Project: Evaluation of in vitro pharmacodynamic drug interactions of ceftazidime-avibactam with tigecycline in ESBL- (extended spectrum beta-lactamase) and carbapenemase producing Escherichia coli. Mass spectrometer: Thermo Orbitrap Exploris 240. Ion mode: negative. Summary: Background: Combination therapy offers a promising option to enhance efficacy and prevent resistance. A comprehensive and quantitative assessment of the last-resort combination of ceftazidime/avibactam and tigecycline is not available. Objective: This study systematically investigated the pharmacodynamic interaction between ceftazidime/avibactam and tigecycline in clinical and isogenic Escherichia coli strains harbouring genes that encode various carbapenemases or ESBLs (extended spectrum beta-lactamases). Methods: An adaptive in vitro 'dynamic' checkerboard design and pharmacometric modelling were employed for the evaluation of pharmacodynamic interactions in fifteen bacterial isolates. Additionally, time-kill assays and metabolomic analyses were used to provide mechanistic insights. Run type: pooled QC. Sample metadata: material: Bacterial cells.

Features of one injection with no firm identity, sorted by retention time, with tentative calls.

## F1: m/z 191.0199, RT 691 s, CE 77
159.8811 12
111.0089 100 C5H3O3- loss of CH4O4
87.0088 58 C3H3O3- loss of C3H4O4
85.0299 36 C4H5O2- loss of C2H2O5
61.9321 13
46.9733 13
Likely Citric acid, O=C(O)CC(O)(CC(=O)O)C(=O)O or a close isomer (C6H8O7, [M-H]-). Likely class: Carboxylic acids and derivatives.
Possible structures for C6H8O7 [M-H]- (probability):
- Citric acid, O=C(O)CC(O)(CC(=O)O)C(=O)O (46%)
- other (54%)

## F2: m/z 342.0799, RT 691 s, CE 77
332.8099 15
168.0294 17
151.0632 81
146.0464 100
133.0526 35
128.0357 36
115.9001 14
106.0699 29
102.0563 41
Formula: undetermined. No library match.

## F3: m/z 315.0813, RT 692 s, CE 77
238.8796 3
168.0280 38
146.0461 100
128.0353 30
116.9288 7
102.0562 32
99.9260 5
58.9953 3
Formula: undetermined. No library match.

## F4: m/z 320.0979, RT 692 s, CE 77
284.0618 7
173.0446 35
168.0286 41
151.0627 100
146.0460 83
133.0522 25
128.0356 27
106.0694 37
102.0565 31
Reads as magnesium adduct ion (MgC12H16N4O5-).

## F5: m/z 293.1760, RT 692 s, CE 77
236.1048 84 C13H16O4-•
221.1539 100
220.1474 63 C14H20O2-•
122.2335 16
56.1097 14
Likely formula C17H26O4 ([M-H]-, ion C17H25O4-).
Possible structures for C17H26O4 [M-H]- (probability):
- CC(C)(C)C1=CC(O)(CCC(=O)O)C=C(C(C)(C)C)C1=O (36%)
- CCOC(=O)C1=CC(O)(C(C)(C)C)C(=O)C(C(C)(C)C)=C1 (4%)
- (3,5-ditert-butyl-4-hydroxyphenyl) 3-hydroxypropanoate, CC(C)(C)c1cc(OC(=O)CCO)cc(C(C)(C)C)c1O (4%)
- other (56%)

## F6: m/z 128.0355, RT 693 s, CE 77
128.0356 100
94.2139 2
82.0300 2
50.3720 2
The ion is C5H6NO3-. This scan alone may not settle the call.

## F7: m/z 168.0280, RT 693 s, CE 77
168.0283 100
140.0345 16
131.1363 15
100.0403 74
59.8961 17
Reads as salt cluster ion (C5H7NO4Na-). This scan alone may not settle the call.

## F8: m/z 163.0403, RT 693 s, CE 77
123.1811 11
118.5621 11
91.0554 100 C7H7- loss of C2O3
82.6909 10
66.6744 11
65.4350 10
53.5048 12
Likely formula C9H8O3 ([M-H]-, ion C9H7O3-). This scan alone may not settle the call.
Possible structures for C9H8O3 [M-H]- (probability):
- Phenylpyruvic acid, O=C(O)C(=O)Cc1ccccc1 (32%)
- 4-oxatricyclo[5.2.1.02,6]dec-1-ene-3,5-dione, O=C1OC(=O)C2C1=C1CCC2C1 (5%)
- other (63%)

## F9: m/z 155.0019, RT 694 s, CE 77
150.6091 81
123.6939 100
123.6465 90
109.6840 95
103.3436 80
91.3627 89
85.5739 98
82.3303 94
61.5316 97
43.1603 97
Tentative composition C3H7O5S-. This scan alone may not settle the call. Much of the strong signal is not assigned to this ion.

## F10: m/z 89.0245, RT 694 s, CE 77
89.0246 100 precursor
61.3636 9
61.2580 7
52.0403 7
51.3952 8
43.0190 41 C2H3O- loss of CH2O2
The ion is C3H5O3-. This scan alone may not settle the call.

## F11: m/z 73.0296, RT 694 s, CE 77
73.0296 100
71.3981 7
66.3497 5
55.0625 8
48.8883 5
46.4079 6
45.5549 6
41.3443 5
Tentative composition C3H5O2-. This scan alone may not settle the call.

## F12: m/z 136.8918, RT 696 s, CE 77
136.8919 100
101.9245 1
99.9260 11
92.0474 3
Likely inorganic or metal-containing ion.

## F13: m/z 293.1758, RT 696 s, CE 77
236.1066 63 C13H16O4-•
221.1542 100 C14H21O2- loss of C3H4O2
220.1469 56 C14H20O2-•
212.4392 13
59.0982 10
54.3144 10
Likely formula C17H26O4 ([M-H]-, ion C17H25O4-).
Possible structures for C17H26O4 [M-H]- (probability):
- CC(C)(C)C1=CC(O)(CCC(=O)O)C=C(C(C)(C)C)C1=O (36%)
- CCOC(=O)C1=CC(O)(C(C)(C)C)C(=O)C(C(C)(C)C)=C1 (4%)
- (3,5-ditert-butyl-4-hydroxyphenyl) 3-hydroxypropanoate, CC(C)(C)c1cc(OC(=O)CCO)cc(C(C)(C)C)c1O (4%)
- other (56%)

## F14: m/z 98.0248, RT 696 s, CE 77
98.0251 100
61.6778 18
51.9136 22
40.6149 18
The ion is C4H4NO2-. This scan alone may not settle the call.

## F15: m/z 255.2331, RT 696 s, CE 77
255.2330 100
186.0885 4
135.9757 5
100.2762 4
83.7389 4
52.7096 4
Tentative composition C16H31O2-. This scan alone may not settle the call.

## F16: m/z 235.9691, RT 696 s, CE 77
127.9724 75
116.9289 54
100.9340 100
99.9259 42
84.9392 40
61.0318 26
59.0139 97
Likely inorganic or metal-containing ion.

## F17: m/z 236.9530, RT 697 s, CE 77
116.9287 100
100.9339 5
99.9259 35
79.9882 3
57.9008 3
Likely inorganic or metal-containing ion. This scan alone may not settle the call.

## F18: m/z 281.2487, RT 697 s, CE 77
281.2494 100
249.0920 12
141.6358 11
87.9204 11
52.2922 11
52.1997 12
The ion is C18H33O2-. This scan alone may not settle the call.

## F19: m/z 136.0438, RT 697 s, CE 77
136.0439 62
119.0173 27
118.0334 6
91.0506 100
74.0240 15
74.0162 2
Tentative composition C4H10NO2S-.
